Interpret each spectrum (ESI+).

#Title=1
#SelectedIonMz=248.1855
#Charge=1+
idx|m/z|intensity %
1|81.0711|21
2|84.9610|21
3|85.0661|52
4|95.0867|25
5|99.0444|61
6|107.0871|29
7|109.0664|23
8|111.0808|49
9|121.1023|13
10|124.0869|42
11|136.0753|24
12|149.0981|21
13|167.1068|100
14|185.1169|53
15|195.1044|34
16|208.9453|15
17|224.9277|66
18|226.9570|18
Best ion formula, uncertain: C12H26NO4+. Retention time: 1.3 min.

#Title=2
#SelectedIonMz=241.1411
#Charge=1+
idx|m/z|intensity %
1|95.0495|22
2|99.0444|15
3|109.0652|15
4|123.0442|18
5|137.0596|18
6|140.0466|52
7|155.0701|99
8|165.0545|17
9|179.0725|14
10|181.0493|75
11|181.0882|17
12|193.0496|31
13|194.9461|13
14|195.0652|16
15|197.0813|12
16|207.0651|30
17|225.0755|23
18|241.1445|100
No confident match or formula. Retention time: 1.3 min.

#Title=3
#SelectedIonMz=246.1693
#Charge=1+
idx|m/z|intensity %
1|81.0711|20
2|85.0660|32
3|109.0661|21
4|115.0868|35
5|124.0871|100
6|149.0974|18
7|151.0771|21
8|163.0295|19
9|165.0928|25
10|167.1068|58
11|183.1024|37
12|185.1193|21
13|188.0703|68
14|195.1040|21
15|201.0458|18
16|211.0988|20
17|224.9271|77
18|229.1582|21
Ion formula C12H24NO4+; adduct and structure open. This scan alone may not settle the call. Much of the strong signal is not assigned to this ion. Retention time: 1.4 min.

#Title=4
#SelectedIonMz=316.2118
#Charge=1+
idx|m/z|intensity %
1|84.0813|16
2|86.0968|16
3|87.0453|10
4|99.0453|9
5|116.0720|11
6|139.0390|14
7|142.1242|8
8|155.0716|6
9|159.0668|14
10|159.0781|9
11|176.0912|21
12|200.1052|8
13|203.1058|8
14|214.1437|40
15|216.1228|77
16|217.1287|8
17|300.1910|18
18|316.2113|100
Best ion formula, uncertain: C16H30NO5+. Retention time: 1.3 min.
Structure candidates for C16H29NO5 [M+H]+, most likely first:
  COC(=O)CCC(=O)OCCN1C(C)(C)CC(O)CC1(C)C 18%
  C=C(CC(=O)OC)OOCCN1C(C)(C)CC(O)CC1(C)C 7%
  CC1(C)CC(O)CC(C)(C)N1CCOC(=O)CCCC(=O)O (in silico) 4%
  other 71%
Peak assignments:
  84.0813 = C5H10N+
  86.0968 = C5H12N+
  139.0390 = C7H7O3+
  176.0912 = C7H14NO4+
  203.1058 = C13H15O2+
  214.1437 = C11H20NO3+
  216.1228 = C10H18NO4+
  316.2113 = precursor

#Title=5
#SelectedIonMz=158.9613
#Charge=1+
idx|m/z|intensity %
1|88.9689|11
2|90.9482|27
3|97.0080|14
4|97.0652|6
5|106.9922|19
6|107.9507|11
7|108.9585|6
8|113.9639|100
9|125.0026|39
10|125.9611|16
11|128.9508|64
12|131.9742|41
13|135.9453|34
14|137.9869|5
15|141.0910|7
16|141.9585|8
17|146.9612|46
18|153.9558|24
Reads as inorganic or metal-containing ion. Retention time: 1.5 min.

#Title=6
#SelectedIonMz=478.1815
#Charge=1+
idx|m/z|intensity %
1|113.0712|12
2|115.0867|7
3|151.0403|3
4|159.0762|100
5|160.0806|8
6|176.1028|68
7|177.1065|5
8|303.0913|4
Low-mass fragments fit 159.0762 C6H11N2O3+, 115.0867 C5H11N2O+, 113.0712 C5H9N2O+. Retention time: 1.4 min.

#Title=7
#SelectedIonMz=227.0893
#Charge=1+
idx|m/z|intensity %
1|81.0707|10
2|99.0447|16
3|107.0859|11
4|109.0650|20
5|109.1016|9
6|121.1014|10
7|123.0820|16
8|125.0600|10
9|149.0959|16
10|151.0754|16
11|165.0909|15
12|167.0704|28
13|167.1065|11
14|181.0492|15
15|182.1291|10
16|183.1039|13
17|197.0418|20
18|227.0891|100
Low-mass fragments fit 149.0959 C10H13O+, 99.0447 C5H7O2+. Retention time: 1.5 min.

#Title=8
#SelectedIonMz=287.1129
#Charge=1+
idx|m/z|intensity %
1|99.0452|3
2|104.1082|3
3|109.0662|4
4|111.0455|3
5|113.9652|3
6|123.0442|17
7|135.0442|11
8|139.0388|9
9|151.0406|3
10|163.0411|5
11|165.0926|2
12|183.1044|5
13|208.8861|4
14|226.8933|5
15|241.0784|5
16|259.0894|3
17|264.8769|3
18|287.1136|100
Best ion formula, uncertain: C13H19O7+. This scan alone may not settle the call. Retention time: 1.4 min.

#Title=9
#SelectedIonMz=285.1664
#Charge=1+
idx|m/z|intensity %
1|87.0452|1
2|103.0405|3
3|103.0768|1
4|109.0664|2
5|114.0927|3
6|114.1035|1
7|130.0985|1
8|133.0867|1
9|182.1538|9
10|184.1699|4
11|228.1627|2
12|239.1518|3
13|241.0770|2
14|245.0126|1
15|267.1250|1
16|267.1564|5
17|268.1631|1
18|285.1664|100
Losses from the precursor: H2O to 267.1564. Retention time: 1.1 min.

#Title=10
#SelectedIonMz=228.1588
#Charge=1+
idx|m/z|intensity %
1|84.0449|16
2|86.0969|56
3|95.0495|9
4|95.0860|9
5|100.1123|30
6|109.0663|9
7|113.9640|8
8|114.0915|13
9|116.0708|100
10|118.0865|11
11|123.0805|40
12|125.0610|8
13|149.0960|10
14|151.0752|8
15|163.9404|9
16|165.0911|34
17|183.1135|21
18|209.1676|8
C12H22NO3+; most likely C12H21NO3 as [M+H]+. No structure assigned. Retention time: 1.3 min.
Peak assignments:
  84.0449 = C4H6NO+
  86.0969 = C5H12N+
  95.0495 = C6H7O+
  95.0860 = C7H11+
  100.1123 = C6H14N+
  114.0915 = C6H12NO+
  116.0708 = C5H10NO2+
  118.0865 = C5H12NO2+
  123.0805 = C8H11O+
  149.0960 = C10H13O+
  151.0752 = C9H11O2+
  165.0911 = C10H13O2+

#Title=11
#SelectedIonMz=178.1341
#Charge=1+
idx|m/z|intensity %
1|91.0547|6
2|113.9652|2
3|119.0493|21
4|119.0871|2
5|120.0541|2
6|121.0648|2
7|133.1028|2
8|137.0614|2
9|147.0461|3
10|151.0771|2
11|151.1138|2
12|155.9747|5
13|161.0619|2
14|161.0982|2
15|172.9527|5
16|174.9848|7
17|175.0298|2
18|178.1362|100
Low-mass fragments fit 121.0648 C8H9O+, 91.0547 C7H7+. Retention time: 1.2 min.

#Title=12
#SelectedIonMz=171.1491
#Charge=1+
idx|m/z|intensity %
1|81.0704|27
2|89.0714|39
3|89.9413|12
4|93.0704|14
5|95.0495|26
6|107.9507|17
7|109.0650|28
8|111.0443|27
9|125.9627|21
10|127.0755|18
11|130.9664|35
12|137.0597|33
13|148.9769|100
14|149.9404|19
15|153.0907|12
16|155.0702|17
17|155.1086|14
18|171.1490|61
Best ion formula, uncertain: C9H19N2O+. Much of the strong signal is not assigned to this ion. Retention time: 1.4 min.

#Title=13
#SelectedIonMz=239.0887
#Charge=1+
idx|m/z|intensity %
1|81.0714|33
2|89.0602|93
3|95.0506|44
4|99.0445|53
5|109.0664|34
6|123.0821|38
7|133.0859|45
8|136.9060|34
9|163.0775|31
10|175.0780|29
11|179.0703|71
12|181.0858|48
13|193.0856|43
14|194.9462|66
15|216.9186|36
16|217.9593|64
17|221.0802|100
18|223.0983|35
Low-mass fragments fit 133.0859 C6H13O3+, 99.0445 C5H7O2+, 89.0602 C4H9O2+. Retention time: 1.3 min.

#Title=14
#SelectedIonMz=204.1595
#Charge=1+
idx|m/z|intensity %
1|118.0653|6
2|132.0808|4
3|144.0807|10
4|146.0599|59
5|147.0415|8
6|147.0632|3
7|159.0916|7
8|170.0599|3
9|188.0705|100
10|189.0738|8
Best ion formula, uncertain: C10H22NO3+. The call may need more than this one scan. Much of the strong signal is not assigned to this ion. Retention time: 1.2 min.

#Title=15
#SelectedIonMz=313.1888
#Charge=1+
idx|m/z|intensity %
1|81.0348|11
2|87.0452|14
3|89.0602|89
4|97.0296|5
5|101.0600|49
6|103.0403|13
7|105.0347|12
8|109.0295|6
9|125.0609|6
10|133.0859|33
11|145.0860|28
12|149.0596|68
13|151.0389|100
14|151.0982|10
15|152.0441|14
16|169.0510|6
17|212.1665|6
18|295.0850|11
Low-mass fragments fit 151.0982 C7H11N4+, 133.0859 C6H13O3+, 101.0600 C5H9O2+, 89.0602 C4H9O2+. Retention time: 1.3 min.

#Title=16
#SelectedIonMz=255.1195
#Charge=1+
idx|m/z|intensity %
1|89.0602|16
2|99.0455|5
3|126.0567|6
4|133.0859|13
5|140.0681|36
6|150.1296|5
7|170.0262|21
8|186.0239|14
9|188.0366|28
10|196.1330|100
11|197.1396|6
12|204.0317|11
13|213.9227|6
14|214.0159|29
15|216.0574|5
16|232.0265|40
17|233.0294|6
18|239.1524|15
Low-mass fragments fit 133.0859 C6H13O3+, 89.0602 C4H9O2+. Retention time: 1.1 min.

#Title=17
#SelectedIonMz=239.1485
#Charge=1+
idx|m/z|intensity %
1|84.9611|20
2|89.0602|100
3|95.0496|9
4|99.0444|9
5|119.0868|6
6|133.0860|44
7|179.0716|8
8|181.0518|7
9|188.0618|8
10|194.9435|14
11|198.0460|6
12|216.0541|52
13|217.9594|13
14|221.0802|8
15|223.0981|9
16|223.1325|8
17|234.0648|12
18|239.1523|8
[M+H]+ of C10H22O6; best candidate, uncertain: pentaethylene glycol, OCCOCCOCCOCCOCCO. Retention time: 1.1 min.
Structure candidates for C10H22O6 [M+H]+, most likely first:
  pentaethylene glycol, OCCOCCOCCOCCOCCO 53%
  other 47%
Peak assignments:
  89.0602 = C4H9O2+
  95.0496 = C6H7O+
  99.0444 = C5H7O2+
  133.0860 = C6H13O3+

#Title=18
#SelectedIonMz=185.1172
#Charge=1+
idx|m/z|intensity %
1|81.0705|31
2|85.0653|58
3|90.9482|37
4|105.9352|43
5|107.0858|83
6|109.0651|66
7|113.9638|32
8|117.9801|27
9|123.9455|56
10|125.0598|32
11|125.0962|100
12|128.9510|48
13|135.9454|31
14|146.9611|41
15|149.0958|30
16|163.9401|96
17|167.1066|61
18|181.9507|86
C10H17O3+; most likely C10H16O3 as [M+H]+. No structure assigned. Retention time: 1.3 min.

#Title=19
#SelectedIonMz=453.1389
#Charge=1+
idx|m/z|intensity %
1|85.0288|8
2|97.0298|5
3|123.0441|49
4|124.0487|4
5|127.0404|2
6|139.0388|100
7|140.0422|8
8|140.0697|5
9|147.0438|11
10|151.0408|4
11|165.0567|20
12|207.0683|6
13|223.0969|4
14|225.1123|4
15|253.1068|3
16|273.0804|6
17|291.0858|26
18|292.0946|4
[M+H]+ of C21H24O11; a weak lead is Catechin 7-O-glucopyranoside, OCC1OC(Oc2cc(O)c3c(c2)OC(c2ccc(O)c(O)c2)C(O)C3)C(O)C(O)C1O or something close to it. Class: Flavonoids. Retention time: 1.5 min.
Structure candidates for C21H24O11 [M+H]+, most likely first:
  Catechin 7-O-glucopyranoside, OCC1OC(Oc2cc(O)c3c(c2)OC(c2ccc(O)c(O)c2)C(O)C3)C(O)C(O)C1O 50%
  Catechin-5-O-glucoside, OCC1OC(Oc2cc(O)cc3c2CC(O)C(c2ccc(O)c(O)c2)O3)C(O)C(O)C1O 17%
  Catechin 4'-O-glucopyranoside, OCC1OC(Oc2ccc(C3Oc4cc(O)cc(O)c4CC3O)cc2O)C(O)C(O)C1O 7%
  Catechin 3'-glucoside, OCC1OC(Oc2cc(C3Oc4cc(O)cc(O)c4CC3O)ccc2O)C(O)C(O)C1O 5%
  other 21%
Peak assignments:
  85.0288 = C4H5O2+
  123.0441 = C7H7O2+
  139.0388 = C7H7O3+
  147.0438 = C9H7O2+
  291.0858 = C15H15O6+

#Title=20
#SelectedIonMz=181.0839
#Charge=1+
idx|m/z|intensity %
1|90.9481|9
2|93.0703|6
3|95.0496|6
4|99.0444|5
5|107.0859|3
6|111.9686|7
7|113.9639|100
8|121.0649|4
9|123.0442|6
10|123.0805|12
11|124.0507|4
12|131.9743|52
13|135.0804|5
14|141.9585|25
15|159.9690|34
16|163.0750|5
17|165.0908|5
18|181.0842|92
Reads as inorganic or metal-containing ion. Retention time: 1.2 min.

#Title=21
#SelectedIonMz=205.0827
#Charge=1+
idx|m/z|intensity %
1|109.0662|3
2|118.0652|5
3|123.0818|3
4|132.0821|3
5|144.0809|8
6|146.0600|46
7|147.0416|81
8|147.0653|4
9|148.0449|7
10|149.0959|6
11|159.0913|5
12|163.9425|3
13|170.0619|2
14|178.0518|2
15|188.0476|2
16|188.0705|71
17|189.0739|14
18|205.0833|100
Best ion formula, uncertain: C10H14NaO3+. Retention time: 1.4 min.

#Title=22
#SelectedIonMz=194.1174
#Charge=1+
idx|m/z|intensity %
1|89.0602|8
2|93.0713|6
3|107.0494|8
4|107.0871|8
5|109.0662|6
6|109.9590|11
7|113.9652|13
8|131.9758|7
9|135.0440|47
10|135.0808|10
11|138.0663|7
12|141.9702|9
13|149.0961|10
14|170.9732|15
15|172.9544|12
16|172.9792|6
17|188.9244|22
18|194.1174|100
Ion formula C11H16NO2+; adduct and structure open. Retention time: 1.2 min.

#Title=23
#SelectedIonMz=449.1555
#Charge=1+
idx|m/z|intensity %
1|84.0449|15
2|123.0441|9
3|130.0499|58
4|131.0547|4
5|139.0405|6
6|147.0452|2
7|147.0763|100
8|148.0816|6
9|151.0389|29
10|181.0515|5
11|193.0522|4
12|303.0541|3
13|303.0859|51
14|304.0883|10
C21H25N2O9+; most likely C21H24N2O9 as [M+H]+. No structure assigned. Retention time: 1.3 min.
Structure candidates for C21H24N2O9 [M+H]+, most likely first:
  NC(=O)CCC(NCc1c(O)cc(O)c2c1OC(c1ccc(O)c(O)c1)C(O)C2)C(=O)O (in silico) 15%
  other 85%
Peak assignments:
  84.0449 = C4H6NO+
  123.0441 = C7H7O2+
  130.0499 = C5H8NO3+
  147.0763 = C5H11N2O3+
  151.0389 = C8H7O3+
  303.0859 = C16H15O6+

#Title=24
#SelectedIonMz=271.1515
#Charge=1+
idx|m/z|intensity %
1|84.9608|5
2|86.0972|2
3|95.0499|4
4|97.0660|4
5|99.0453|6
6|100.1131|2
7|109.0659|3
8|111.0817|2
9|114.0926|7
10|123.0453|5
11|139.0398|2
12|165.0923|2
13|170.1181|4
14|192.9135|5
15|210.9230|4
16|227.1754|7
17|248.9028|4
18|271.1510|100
Not annotated. Retention time: 1.3 min.

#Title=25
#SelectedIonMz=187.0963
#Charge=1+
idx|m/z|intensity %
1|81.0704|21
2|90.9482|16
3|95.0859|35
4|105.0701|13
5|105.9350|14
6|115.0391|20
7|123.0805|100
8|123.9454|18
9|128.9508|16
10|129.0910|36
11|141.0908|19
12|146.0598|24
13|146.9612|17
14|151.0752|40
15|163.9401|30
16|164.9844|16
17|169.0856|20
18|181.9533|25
C9H15O4+; most likely C9H14O4 as [M+H]+. No structure assigned. Retention time: 1.5 min.
Peak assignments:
  81.0704 = C6H9+
  95.0859 = C7H11+
  105.0701 = C8H9+
  115.0391 = C5H7O3+
  123.0805 = C8H11O+
  129.0910 = C7H13O2+
  141.0908 = C8H13O2+
  151.0752 = C9H11O2+
  169.0856 = C9H13O3+

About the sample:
Organism or sample type: Homo sapiens
Acquired on: Q Exactive
Preparation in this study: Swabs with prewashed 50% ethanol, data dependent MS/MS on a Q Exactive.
Material: skin or object surface swab
Extract: 50% ethanol swab
Study: MS Group 4 Person 4.1 through 4.4
